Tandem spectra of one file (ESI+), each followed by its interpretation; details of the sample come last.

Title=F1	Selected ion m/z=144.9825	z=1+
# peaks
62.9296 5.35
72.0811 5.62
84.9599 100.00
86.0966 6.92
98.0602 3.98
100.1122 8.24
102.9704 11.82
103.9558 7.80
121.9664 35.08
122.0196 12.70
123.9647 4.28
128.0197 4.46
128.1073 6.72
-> Reads as inorganic or metal-containing ion. (p = 0.80). RT = 80 s

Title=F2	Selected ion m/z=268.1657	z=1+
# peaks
72.0811 6.66 C4H10N+
84.0811 12.01 C5H10N+
87.0441 7.55 C4H7O2+
95.0607 10.50 C5H7N2+
105.0703 7.24 C8H9+
120.0808 9.92 C8H10N+
125.0713 15.83 C6H9N2O+
187.1232 6.77 C12H15N2+ loss of CH7NO3
205.1340 9.48 C12H17N2O+ loss of CH5NO2
209.1288 100.00 C11H17N2O2+ loss of C2H5NO
210.1331 8.50
217.1628 7.90
226.1554 35.60 C11H20N3O2+ loss of C2H2O
268.1658 68.85 C13H22N3O3+ (precursor)
-> Ion C13H22N3O3+, likely [M+H]+ of C13H21N3O3; structure open. (p = 0.80). RT = 78 s

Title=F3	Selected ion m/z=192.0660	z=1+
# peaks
81.0701 1.92
107.9600 3.29
109.0651 3.77 C7H9O+ loss of C3HNO2
118.0652 3.61 C8H8N+ loss of C2H2O3
128.0198 3.45
130.0655 1.74 C9H8N+ loss of CH2O3
136.0762 3.83 C8H10NO+ loss of C2O2
137.0602 8.01 C8H9O2+ loss of C2HNO
146.0604 9.63 C9H8NO+ loss of CH2O2
147.0683 12.21 C9H9NO+•
148.0760 17.33 C9H10NO+ loss of CO2
149.0793 2.11
174.0667 15.71
192.0660 100.00 C10H10NO3+ (precursor)
-> Tentative composition C10H10NO3+. May be an in-source fragment. (p = 0.78). RT = 63 s

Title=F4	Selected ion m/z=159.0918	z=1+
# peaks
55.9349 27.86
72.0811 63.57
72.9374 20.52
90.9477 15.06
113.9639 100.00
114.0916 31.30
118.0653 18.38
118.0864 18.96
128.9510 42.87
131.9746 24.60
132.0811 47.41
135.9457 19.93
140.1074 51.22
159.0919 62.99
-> Tentative composition C10H11N2+. Much of the strong signal is not assigned to this ion. RT = 65 s

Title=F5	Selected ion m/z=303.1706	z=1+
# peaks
72.0810 6.97 C4H10N+
84.0809 6.73 C5H10N+
86.0965 57.32 C5H12N+
87.0998 4.52
90.9767 14.58
100.0757 12.57 C5H10NO+
105.0701 100.00 C8H9+
106.0733 7.47
116.0708 4.73 C5H10NO2+
146.0816 18.37 C6H12NO3+
189.1238 7.01 C8H17N2O3+
199.1810 15.80
213.1391 13.13 C14H17N2+ loss of C3H6O3
303.1704 69.68 C17H23N2O3+ (precursor)
-> Tentative composition C17H23N2O3+. (p = 0.51). RT = 75 s

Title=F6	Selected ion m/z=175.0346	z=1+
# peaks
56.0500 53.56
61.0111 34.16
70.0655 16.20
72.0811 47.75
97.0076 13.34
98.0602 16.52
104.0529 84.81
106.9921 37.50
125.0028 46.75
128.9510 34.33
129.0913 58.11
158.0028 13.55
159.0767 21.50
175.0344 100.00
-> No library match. No formula scored well. RT = 70 s

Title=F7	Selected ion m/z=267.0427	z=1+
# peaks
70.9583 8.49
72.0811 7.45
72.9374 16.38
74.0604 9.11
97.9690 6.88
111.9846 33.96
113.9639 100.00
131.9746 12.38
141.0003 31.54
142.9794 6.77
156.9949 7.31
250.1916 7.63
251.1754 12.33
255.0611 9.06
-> Likely iron adduct ion: FeC10H15N2O3+. (p = 0.78). RT = 71 s

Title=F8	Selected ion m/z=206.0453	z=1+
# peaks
84.9598 3.84
136.0762 6.98
146.0604 14.81
147.0633 2.69
147.0807 2.83
159.1572 2.78
178.0502 88.77 C9H8NO3+ loss of CO
179.0538 8.78
188.0709 21.14
189.0743 3.54
206.0452 100.00 C10H8NO4+ (precursor)
-> [M+H]+ of C10H7NO4, probably xanthurenic acid, O=C(O)c1cc(O)c2cccc(O)c2n1. Likely class: Quinolines and derivatives. (p = 0.74). RT = 80 s.
Possible structures for C10H7NO4 [M+H]+ (probability): xanthurenic acid, O=C(O)c1cc(O)c2cccc(O)c2n1 (0.74) | other (0.26)

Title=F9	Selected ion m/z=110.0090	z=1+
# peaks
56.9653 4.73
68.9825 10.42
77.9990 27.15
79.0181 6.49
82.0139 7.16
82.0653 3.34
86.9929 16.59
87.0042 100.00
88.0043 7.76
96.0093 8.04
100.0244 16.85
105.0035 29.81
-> Likely magnesium adduct ion: MgC3H4NO2+. (p = 0.94). RT = 81 s

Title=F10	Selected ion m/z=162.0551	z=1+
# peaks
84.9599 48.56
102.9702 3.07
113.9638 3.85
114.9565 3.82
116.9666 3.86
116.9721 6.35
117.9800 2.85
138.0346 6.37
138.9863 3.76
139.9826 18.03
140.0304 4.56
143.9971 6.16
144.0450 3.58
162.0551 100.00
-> Reads as metal adduct ion. (p = 0.53). RT = 81 s

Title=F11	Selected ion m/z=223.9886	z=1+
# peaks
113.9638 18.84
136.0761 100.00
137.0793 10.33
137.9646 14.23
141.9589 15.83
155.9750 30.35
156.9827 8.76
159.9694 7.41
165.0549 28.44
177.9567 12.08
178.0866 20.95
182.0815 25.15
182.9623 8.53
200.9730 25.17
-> Likely iron adduct ion: FeC7H8N2O3+. (p = 0.93). RT = 78 s

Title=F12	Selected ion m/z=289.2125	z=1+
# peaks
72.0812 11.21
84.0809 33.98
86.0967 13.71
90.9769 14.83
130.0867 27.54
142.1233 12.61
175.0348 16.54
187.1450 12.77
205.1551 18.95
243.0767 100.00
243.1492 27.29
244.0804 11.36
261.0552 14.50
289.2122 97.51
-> Composition C14H29N2O4+; not identified further. This scan alone may not settle the call. RT = 71 s

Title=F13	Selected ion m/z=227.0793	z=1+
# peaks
70.0654 9.27 C4H8N+
86.0965 60.21
96.0057 26.27 C2H3NNaO2+
116.0708 100.00 C5H10NO2+
182.0580 21.23 C10H9NNaO+ loss of CH3NO
209.0921 4.25
210.0529 23.88 C11H9NNaO2+ loss of NH3
211.0566 3.53
227.0791 81.30 C11H12N2NaO2+ (precursor)
-> Tentatively Tryptophan, NC(Cc1c[nH]c2ccccc12)C(=O)O (C11H12N2O2, [M+Na]+). (p = 0.57). RT = 65 s.
Possible structures for C11H12N2O2 [M+Na]+ (probability): Tryptophan, NC(Cc1c[nH]c2ccccc12)C(=O)O (0.57) | other (0.43)

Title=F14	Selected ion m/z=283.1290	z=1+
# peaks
84.0446 8.47 C4H6NO+
89.0597 3.39
114.0552 27.17 C5H8NO2+
142.0502 100.00 C6H8NO3+
143.0538 6.90
164.0708 12.68 C9H10NO2+
170.0451 10.70 C7H8NO4+
192.0657 6.34 C10H10NO3+ loss of C3H9NO2
208.9898 3.06
238.0712 51.42 C11H12NO5+ loss of C2H7N
239.0744 6.56
261.0548 4.66
-> Tentative composition C13H19N2O5+. This scan alone may not settle the call. (p = 0.66). RT = 66 s

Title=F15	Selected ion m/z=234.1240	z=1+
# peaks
58.0656 11.51 C3H8N+
84.9598 1.99
86.0965 2.88 C5H12N+
95.0604 2.75 C5H7N2+
107.0492 20.43 C7H7O+
141.0913 2.13 C8H13O2+ loss of C4H3N3
143.9569 3.19
150.0914 5.59 C9H12NO+ loss of C3H4N2O
164.1072 41.04 C10H14NO+ loss of C2H2N2O
165.1108 3.83
170.0635 1.91
190.1350 3.10 C11H16N3+ loss of CO2
210.9510 2.26
234.1238 100.00 C12H16N3O2+ (precursor)
-> Ion C12H16N3O2+, likely [M+H]+ of C12H15N3O2; structure open. (p = 0.73). RT = 73 s.
Possible structures for C12H15N3O2 [M+H]+ (probability): CC1(C)C(=O)NC(=N)N1Cc1cccc(O)c1 (0.05) | CN1C(N)=NC(=O)C1(C)Cc1ccc(O)cc1 (in silico) (0.05) | CC1(CCc2ccc(O)cc2)NC(=O)NC1=N (0.03) | other (0.87)

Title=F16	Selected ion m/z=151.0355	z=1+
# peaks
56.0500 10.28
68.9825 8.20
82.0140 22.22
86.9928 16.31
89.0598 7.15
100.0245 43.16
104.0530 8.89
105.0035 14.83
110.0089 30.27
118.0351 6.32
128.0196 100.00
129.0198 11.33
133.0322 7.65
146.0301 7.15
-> Likely magnesium adduct ion: MgC5H7N2O2+. (p = 0.79). RT = 71 s

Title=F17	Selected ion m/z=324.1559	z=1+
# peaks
69.0451 15.22 C3H5N2+
70.0655 23.19 C4H8N+
74.0604 36.72 C3H8NO+
84.0809 27.64 C5H10N+
86.0602 53.66 C4H8NO+
86.0965 15.20 C5H12N+
113.0710 39.58 C5H9N2O+
120.0810 95.56 C8H10N+
131.0819 79.79 C5H11N2O2+
159.0766 49.85 C6H11N2O3+
166.0865 100.00 C9H12NO2+
175.1194 14.78
288.2022 10.25
306.1448 13.92 C15H20N3O4+ loss of H2O
-> Tentatively Gly-Thr-Phe, CC(O)C(NC(=O)CN)C(=O)NC(Cc1ccccc1)C(=O)O or a related isomer (C15H21N3O5, [M+H]+). Likely class: Carboxylic acids and derivatives. (p = 0.61). RT = 79 s.
Possible structures for C15H21N3O5 [M+H]+ (probability): Gly-Thr-Phe, CC(O)C(NC(=O)CN)C(=O)NC(Cc1ccccc1)C(=O)O (0.61) | Thr-Gly-Phe, CC(O)C(N)C(=O)NCC(=O)NC(Cc1ccccc1)C(=O)O (0.05) | other (0.34)

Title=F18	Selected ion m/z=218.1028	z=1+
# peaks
72.0811 100.00 C4H10N+
74.0602 18.04 C3H8NO+
86.0966 16.80 C5H12N+
100.0393 18.68 C4H6NO2+
101.0234 41.85 C4H5O3+
118.0865 18.62 C5H12NO2+
154.0865 52.69 C8H12NO2+ loss of CH2O2 + H2O
154.1229 87.16
156.1022 12.37 C8H14NO2+ loss of CH2O3
172.0968 28.71 C8H14NO3+ loss of CH2O2
172.1333 82.96
176.9723 12.66
194.9742 11.75
200.0925 14.94 C9H14NO4+ loss of H2O
-> Tentatively 2-(3-carboxypropanoylamino)-3-methylbutanoic acid, CC(C)C(NC(=O)CCC(=O)O)C(=O)O (C9H15NO5, [M+H]+). Likely class: Carboxylic acids and derivatives. (p = 0.62). RT = 81 s.
Possible structures for C9H15NO5 [M+H]+ (probability): 2-(3-carboxypropanoylamino)-3-methylbutanoic acid, CC(C)C(NC(=O)CCC(=O)O)C(=O)O (0.62) | other (0.38)

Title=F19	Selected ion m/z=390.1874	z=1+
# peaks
57.0704 8.64 C4H9+
70.0655 7.86 C4H8N+
71.0859 11.58 C5H11+
84.0445 40.33 C4H6NO+
86.0965 55.47 C5H12N+
102.0551 17.76 C4H8NO2+
132.1023 68.31 C6H14NO2+
149.0236 100.00 C8H5O3+
167.0341 10.58 C8H7O4+
195.0771 15.09 C9H11N2O3+
213.0875 10.97 C9H13N2O4+
231.0980 16.24 C9H15N2O5+
241.0822 18.81 C10H13N2O5+
259.0925 8.01 C10H15N2O6+
-> Tentatively Glu-Glu-Leu, CC(C)CC(NC(=O)C(CCC(=O)O)NC(=O)C(N)CCC(=O)O)C(=O)O or a related isomer (C16H27N3O8, [M+H]+). Likely class: Polypeptides. (p = 0.52). RT = 69 s.
Possible structures for C16H27N3O8 [M+H]+ (probability): Glu-Glu-Leu, CC(C)CC(NC(=O)C(CCC(=O)O)NC(=O)C(N)CCC(=O)O)C(=O)O (0.34) | Glu-Glu-Ile, CCC(C)C(NC(=O)C(CCC(=O)O)NC(=O)C(N)CCC(=O)O)C(=O)O (0.10) | other (0.56)

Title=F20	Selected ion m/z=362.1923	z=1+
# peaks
74.0603 25.85 C3H8NO+
84.0446 9.97 C4H6NO+
86.0966 20.87 C5H12N+
101.0710 14.53 C4H9N2O+
102.0552 12.46 C4H8NO2+
132.1022 13.75 C6H14NO2+
140.0709 44.68 C7H10NO2+
141.0663 7.21 C6H9N2O2+
168.0659 23.61 C8H10NO3+
185.0924 17.64 C8H13N2O3+
203.1032 100.00 C8H15N2O4+
231.0977 73.34 C9H15N2O5+
232.1013 11.27
243.1340 18.85 C11H19N2O4+
-> Tentatively Thr-Glu-Ile, CCC(C)C(NC(=O)C(CCC(=O)O)NC(=O)C(N)C(C)O)C(=O)O or a related isomer (C15H27N3O7, [M+H]+). Likely class: Polypeptides. (p = 0.51). RT = 76 s.
Possible structures for C15H27N3O7 [M+H]+ (probability): Thr-Glu-Leu, CC(C)CC(NC(=O)C(CCC(=O)O)NC(=O)C(N)C(C)O)C(=O)O (0.25) | Thr-Glu-Ile, CCC(C)C(NC(=O)C(CCC(=O)O)NC(=O)C(N)C(C)O)C(=O)O (0.09) | other (0.66)

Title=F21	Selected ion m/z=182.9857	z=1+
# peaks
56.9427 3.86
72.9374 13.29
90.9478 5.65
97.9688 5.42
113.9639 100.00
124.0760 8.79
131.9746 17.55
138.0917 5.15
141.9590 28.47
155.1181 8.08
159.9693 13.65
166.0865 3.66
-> Reads as inorganic or metal-containing ion. (p = 0.80). RT = 79 s

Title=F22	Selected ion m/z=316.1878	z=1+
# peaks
70.0655 62.84 C4H8N+
84.0809 22.03 C5H10N+
86.0966 50.54 C5H12N+
87.0554 8.09 C3H7N2O+
110.0716 11.47 C5H8N3+
116.0708 100.00 C5H10NO2+
120.0811 9.75 C8H10N+
127.0391 13.56 C6H7O3+
157.0974 11.13 C7H13N2O2+
173.1287 54.64 C8H17N2O2+
185.0927 12.28 C8H13N2O3+
187.1080 10.10 C8H15N2O3+
189.0661 8.80
229.1548 12.66 C11H21N2O3+ loss of C3H5NO2
-> Tentatively Ser-Leu-Pro, CC(C)CC(NC(=O)C(N)CO)C(=O)N1CCCC1C(=O)O or a related isomer (C14H25N3O5, [M+H]+). Likely class: Carboxylic acids and derivatives. (p = 0.51). RT = 77 s.
Possible structures for C14H25N3O5 [M+H]+ (probability): Ser-Leu-Pro, CC(C)CC(NC(=O)C(N)CO)C(=O)N1CCCC1C(=O)O (0.08) | Ser-Ile-Pro, CCC(C)C(NC(=O)C(N)CO)C(=O)N1CCCC1C(=O)O (0.04) | other (0.88)

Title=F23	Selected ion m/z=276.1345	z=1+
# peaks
88.0393 8.11 C3H6NO2+
120.0811 5.30 C8H10N+
130.0655 20.80 C9H8N+
131.0687 3.35
132.0811 29.86 C9H10N+
144.0811 53.81 C10H10N+
145.0846 5.84
159.0918 100.00 C10H11N2+
160.0950 13.38
170.0604 20.29 C11H8NO+
231.1130 3.62
259.1079 62.50 C14H15N2O3+ loss of NH3
260.1113 9.63
276.1343 4.43 C14H18N3O3+ (precursor)
-> Likely tryptophylalanine, CC(NC(=O)C(N)Cc1c[nH]c2ccccc12)C(=O)O or a close isomer (C14H17N3O3, [M+H]+). Likely class: Carboxylic acids and derivatives. (p = 0.75). RT = 76 s.
Possible structures for C14H17N3O3 [M+H]+ (probability): tryptophylalanine, CC(NC(=O)C(N)Cc1c[nH]c2ccccc12)C(=O)O (0.75) | other (0.25)

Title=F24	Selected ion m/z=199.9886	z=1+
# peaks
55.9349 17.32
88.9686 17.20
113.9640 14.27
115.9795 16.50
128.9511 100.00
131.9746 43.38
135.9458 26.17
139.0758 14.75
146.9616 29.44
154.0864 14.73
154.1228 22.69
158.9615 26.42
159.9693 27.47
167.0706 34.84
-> Reads as inorganic or metal-containing ion. (p = 0.80). RT = 78 s

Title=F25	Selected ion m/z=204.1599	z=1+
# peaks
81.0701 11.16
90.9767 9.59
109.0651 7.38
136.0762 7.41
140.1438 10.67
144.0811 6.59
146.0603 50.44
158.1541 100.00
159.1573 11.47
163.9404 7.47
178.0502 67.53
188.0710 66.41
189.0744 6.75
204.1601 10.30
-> Ion C10H22NO3+, likely [M+H]+ of C10H21NO3; structure open. Much of the strong signal is not assigned to this ion. RT = 79 s

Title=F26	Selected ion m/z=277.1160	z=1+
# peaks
70.0654 3.67 C4H8N+
84.0809 30.76 C5H10N+
86.0967 4.93 C5H12N+
130.0867 13.32 C6H12NO2+
150.1280 30.18 C10H16N+
168.8116 2.86
193.0977 18.90 C10H13N2O2+ loss of C2H5NaO2
216.1001 6.08 C11H15NNaO2+ loss of CH3NO2
231.1124 3.03
232.0945 71.39 C11H15NNaO3+ loss of CH3NO
233.0975 7.01
254.8963 3.41
260.0533 3.70
277.1161 100.00 C12H18N2NaO4+ (precursor)
-> Ion C12H18N2NaO4+, likely [M+Na]+ of C12H18N2O4; structure open. Likely class: Carboxylic acids and derivatives. (p = 0.72). RT = 64 s.
Possible structures for C12H18N2O4 [M+Na]+ (probability): Pyridosine, Cc1cc(=O)c(O)cn1CCCCC(N)C(=O)O (0.08) | Furosine, NC(CCCCNCC(=O)c1ccco1)C(=O)O (0.05) | 2-amino-6-[[2-(furan-2-yl)acetyl]amino]hexanoic acid, NC(CCCCNC(=O)Cc1ccco1)C(=O)O (0.03) | other (0.84)

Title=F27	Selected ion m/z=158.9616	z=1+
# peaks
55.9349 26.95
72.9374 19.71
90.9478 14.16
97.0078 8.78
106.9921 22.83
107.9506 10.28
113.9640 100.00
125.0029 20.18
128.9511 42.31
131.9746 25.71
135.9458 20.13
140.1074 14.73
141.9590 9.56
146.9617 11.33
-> Reads as inorganic or metal-containing ion. (p = 0.80). RT = 62 s

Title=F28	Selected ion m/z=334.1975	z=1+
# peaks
70.0656 15.31 C4H8N+
74.0603 56.45 C3H8NO+
86.0966 53.66 C5H12N+
112.0761 15.94 C6H10NO+
116.0710 16.21 C5H10NO2+
130.0866 100.00 C6H12NO2+
157.0973 38.99 C7H13N2O2+
159.0920 20.30 C10H11N2+
175.1080 88.92 C7H15N2O3+
187.1449 18.29 C9H19N2O2+
203.1032 82.47 C8H15N2O4+
221.0925 31.35 C11H13N2O3+
233.1502 18.47 C10H21N2O4+
272.1607 31.86 C12H22N3O4+ loss of C2H6O2
-> Tentatively Thr-Thr-Leu, CC(C)CC(NC(=O)C(NC(=O)C(N)C(C)O)C(C)O)C(=O)O or a related isomer (C14H27N3O6, [M+H]+). (p = 0.51). RT = 68 s.
Possible structures for C14H27N3O6 [M+H]+ (probability): Thr-Thr-Leu, CC(C)CC(NC(=O)C(NC(=O)C(N)C(C)O)C(C)O)C(=O)O (0.15) | Thr-Thr-Ile, CCC(C)C(NC(=O)C(NC(=O)C(N)C(C)O)C(C)O)C(=O)O (0.11) | other (0.74)

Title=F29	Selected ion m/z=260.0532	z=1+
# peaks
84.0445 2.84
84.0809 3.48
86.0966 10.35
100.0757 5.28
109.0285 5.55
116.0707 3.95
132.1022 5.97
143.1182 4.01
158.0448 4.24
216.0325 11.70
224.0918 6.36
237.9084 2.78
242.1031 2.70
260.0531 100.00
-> Composition C11H11NNaO5+; not identified further. This ion alone may not settle the call. RT = 67 s

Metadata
Species: Homo sapiens
MS platform: Q Exactive
Preparation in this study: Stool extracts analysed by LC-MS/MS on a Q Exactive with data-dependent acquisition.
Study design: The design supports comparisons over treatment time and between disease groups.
Sample metadata: clinical group: inflammatory bowel disease; material: feces; time: week 4
Data set: Untargeted Metabolomics Samples UCSD
